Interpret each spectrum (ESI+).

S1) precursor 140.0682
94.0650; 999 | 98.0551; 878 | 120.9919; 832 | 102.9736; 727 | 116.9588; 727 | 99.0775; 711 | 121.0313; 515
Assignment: Ion formula probably C5H11NNaO2+. This ion alone may not settle the call. RT = 2.3 min

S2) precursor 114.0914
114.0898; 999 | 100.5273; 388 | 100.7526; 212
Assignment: Ion formula probably C6H12NO+. A better scan would help confirm this. RT = 2.5 min

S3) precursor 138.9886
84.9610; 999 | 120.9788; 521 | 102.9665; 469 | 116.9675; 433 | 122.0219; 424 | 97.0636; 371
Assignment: Reads as inorganic or metal-containing ion. A better scan would help confirm this. Estimated probability 0.68. RT = 2.0 min

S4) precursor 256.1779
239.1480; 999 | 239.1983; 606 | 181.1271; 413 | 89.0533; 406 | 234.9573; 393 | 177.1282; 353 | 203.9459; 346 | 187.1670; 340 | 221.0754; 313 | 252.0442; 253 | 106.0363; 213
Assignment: Ion formula probably C10H26NO6+. A better scan would help confirm this. Some main peaks are unassigned, so the spectrum may be mixed. RT = 2.0 min

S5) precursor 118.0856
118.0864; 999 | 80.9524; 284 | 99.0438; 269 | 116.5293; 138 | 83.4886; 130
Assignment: Ion formula probably C5H12NO2+. A better scan would help confirm this. RT = 1.9 min

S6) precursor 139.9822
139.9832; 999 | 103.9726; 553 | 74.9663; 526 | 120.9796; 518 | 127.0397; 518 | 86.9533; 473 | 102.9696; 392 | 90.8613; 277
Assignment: Reads as inorganic or metal-containing ion. A better scan would help confirm this. Estimated probability 0.72. RT = 1.7 min

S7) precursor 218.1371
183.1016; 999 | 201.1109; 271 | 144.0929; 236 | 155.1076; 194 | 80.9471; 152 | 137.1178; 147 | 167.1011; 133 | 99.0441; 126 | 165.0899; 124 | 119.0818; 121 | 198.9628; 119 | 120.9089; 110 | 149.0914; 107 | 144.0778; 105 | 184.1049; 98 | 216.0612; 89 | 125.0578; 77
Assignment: Ion C10H20NO4+, likely [M+NH4]+ of C10H16O4; structure open. A better scan would help confirm this. Estimated probability 0.88. RT = 2.1 min.
Chance of each structure for C10H16O4 [M+NH4]+: 6,9-dioxo-decanoic acid, CC(=O)CCC(=O)CCCCC(=O)O: 19%; other: 81%
Peak assignments: 201.1109 = C10H17O4+ loss of NH3; 183.1016 = C10H15O3+ loss of H2O + NH3; 165.0899 = C10H13O2+ loss of 2 H2O + NH3; 155.1076 = C9H15O2+ loss of CH5NO2; 99.0441 = C5H7O2+ loss of C5H13NO2

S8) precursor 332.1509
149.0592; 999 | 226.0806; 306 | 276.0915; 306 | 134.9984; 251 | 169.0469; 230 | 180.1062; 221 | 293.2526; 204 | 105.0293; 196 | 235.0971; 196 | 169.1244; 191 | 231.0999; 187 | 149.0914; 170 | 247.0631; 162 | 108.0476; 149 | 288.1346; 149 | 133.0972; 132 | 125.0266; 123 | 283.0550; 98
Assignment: Ion formula probably C18H22NO5+. A better scan would help confirm this. Some main peaks are unassigned, so the spectrum may be mixed. RT = 2.5 min

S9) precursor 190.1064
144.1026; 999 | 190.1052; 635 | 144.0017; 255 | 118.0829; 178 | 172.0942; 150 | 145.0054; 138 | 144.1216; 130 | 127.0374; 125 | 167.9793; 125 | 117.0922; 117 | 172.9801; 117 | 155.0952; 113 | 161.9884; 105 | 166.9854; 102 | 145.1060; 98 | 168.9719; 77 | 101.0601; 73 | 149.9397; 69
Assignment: Ranked ion formulas (unconfirmed): C8H16NO4+, score 0.91. The first would be C8H15NO4 as [M+H]+. Under C8H16NO4+: fragment formulas: 144.1026 C7H14NO2+, 127.0374 C6H7O3+, 117.0922 C6H13O2+, 101.0601 C5H9O2+. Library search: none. RT = 2.2 min

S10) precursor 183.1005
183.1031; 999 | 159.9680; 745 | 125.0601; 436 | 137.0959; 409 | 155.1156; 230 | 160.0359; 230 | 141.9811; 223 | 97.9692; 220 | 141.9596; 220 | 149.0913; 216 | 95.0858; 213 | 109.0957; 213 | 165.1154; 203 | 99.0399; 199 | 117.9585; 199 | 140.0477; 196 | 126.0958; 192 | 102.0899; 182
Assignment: Ion formula C10H15O3+; adduct and structure open. A better scan would help confirm this. Some main peaks are unassigned, so the spectrum may be mixed. RT = 2.1 min

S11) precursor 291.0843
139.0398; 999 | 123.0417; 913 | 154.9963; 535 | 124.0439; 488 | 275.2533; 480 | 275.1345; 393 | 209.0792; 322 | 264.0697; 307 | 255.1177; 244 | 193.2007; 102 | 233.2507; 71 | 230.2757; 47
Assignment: Ion formula C15H15O6+; adduct and structure open. A better scan would help confirm this. Some main peaks are unassigned, so the spectrum may be mixed. RT = 2.2 min

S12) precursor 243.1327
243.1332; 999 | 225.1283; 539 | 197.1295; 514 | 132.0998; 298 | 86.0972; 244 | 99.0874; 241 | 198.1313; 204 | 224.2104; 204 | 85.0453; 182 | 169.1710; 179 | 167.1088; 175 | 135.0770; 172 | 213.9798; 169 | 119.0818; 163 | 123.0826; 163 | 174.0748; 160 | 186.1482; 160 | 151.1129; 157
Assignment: Ion formula C11H19N2O4+; adduct and structure open. A better scan would help confirm this. RT = 2.5 min

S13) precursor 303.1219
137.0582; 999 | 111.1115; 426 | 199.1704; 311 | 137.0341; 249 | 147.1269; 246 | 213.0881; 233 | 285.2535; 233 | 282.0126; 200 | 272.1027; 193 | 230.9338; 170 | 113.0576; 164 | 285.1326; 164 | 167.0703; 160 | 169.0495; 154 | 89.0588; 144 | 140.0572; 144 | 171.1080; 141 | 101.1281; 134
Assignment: Ion formula probably C17H19O5+. A better scan would help confirm this. Some main peaks are unassigned, so the spectrum may be mixed. RT = 2.3 min

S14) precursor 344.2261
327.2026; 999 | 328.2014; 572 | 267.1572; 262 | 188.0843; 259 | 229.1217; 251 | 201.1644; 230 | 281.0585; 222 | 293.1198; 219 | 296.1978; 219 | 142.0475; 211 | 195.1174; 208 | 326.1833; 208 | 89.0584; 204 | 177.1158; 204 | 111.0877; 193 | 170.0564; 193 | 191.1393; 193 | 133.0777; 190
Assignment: Ion formula C14H34NO8+; adduct and structure open. A better scan would help confirm this. Some main peaks are unassigned, so the spectrum may be mixed. RT = 2.4 min

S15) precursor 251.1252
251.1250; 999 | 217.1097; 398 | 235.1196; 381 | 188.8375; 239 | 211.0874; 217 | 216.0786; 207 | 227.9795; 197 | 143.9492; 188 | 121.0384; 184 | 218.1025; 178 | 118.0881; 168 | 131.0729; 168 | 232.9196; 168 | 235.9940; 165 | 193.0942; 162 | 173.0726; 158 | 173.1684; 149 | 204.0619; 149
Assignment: Ion formula probably C12H20NaO4+. A better scan would help confirm this. Some main peaks are unassigned, so the spectrum may be mixed. RT = 2.4 min

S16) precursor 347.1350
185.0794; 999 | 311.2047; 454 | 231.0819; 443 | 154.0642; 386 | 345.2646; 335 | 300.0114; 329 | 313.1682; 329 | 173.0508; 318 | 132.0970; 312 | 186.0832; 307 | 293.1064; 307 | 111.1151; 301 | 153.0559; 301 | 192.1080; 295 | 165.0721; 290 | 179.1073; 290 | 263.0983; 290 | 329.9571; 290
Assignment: Ion formula C15H23O9+; adduct and structure open. A better scan would help confirm this. Some main peaks are unassigned, so the spectrum may be mixed. RT = 2.4 min

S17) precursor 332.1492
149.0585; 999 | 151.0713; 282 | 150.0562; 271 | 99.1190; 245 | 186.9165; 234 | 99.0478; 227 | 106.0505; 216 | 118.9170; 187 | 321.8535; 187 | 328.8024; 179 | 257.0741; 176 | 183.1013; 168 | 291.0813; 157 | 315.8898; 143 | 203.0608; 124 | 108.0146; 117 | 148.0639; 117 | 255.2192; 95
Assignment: Ion formula probably C18H22NO5+. Some main peaks are unassigned, so the spectrum may be mixed. RT = 1.7 min

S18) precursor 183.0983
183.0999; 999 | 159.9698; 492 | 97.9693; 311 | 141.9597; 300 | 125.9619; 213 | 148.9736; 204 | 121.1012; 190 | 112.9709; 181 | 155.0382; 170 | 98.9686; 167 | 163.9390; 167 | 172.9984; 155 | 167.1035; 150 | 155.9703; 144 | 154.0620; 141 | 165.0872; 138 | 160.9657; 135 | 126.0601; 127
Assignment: Reads as inorganic or metal-containing ion. A better scan would help confirm this. Estimated probability 0.78. RT = 1.7 min

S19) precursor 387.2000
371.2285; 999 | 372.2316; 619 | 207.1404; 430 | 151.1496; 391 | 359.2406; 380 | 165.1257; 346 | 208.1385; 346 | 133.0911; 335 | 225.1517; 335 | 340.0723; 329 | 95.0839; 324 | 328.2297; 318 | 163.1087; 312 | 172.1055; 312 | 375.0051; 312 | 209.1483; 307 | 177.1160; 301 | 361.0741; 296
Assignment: Ion formula probably C19H31O8+. A better scan would help confirm this. Some main peaks are unassigned, so the spectrum may be mixed. RT = 2.5 min

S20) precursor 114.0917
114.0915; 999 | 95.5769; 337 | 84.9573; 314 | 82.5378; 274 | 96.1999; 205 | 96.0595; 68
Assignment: Ion formula probably C6H12NO+. This ion alone may not settle the call. Some main peaks are unassigned, so the spectrum may be mixed. RT = 2.1 min

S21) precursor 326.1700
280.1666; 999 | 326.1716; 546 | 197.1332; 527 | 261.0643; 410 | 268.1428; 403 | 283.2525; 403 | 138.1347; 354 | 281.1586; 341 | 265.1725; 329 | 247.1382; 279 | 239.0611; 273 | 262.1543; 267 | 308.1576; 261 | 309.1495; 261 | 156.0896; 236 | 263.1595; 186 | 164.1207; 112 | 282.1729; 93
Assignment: Ion formula probably C15H24N3O5+. A better scan would help confirm this. RT = 2.2 min

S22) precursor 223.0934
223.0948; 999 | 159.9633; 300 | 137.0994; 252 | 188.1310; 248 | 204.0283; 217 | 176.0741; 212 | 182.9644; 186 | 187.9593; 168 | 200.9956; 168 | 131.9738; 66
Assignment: Ion formula probably C10H16NaO4+. This ion alone may not settle the call. Some main peaks are unassigned, so the spectrum may be mixed. RT = 2.0 min

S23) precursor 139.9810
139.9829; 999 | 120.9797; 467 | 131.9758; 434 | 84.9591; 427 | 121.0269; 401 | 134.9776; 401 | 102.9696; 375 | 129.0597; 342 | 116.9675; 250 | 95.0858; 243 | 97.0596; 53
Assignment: Reads as inorganic or metal-containing ion. A better scan would help confirm this. Estimated probability 0.54. RT = 2.1 min

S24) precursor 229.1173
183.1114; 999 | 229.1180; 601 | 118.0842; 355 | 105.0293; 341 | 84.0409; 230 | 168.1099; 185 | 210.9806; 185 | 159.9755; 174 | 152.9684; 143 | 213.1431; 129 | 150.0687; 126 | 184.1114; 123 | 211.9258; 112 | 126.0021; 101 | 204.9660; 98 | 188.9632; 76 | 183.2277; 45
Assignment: Ion formula probably C10H17N2O4+. RT = 1.8 min

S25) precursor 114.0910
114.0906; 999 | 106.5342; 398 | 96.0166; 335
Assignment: Ion formula C6H12NO+; adduct and structure open. A better scan would help confirm this. RT = 2.3 min

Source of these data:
Organism or sample type: Homo sapiens
MS platform: maXis
Sample: material: skin swab, Foot; clinical group: healthy; treatment: personal products before study; method: C18 positive ESI, maXis Q-TOF; time: week 0.5
Study: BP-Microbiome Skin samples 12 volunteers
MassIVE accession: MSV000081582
